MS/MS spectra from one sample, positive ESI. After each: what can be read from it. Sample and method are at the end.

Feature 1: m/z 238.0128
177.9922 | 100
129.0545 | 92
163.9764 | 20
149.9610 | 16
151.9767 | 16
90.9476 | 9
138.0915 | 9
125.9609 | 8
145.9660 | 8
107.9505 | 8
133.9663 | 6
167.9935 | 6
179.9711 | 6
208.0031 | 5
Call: Likely inorganic or metal-containing ion. RT = 138 s

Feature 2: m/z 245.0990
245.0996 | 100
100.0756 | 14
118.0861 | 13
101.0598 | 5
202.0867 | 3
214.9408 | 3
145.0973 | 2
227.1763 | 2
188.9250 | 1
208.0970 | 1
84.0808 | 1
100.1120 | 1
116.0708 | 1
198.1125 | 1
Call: Tentative composition C9H18NaO6+. Another ion of the same compound would help confirm this. RT = 136 s

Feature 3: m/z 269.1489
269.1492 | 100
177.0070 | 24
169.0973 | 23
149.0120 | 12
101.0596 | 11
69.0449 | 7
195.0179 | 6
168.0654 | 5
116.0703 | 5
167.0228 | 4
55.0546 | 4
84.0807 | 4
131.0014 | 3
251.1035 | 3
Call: Low-mass fragments fit 169.0973 C8H13N2O2+, 168.0654 C8H10NO3+, 116.0703 C5H10NO2+, 101.0596 C5H9O2+, 84.0807 C5H10N+, 69.0449 C3H5N2+, 55.0546 C4H7+. RT = 137 s

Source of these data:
Source: Equus quagga boehmi
MS platform: Q Exactive
Preparation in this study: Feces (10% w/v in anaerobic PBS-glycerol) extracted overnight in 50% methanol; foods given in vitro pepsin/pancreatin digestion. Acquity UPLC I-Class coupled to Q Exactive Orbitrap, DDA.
Method: LC-MS/MS, Q Exactive, DDA
Extract: 50% methanol
Material: feces
Project: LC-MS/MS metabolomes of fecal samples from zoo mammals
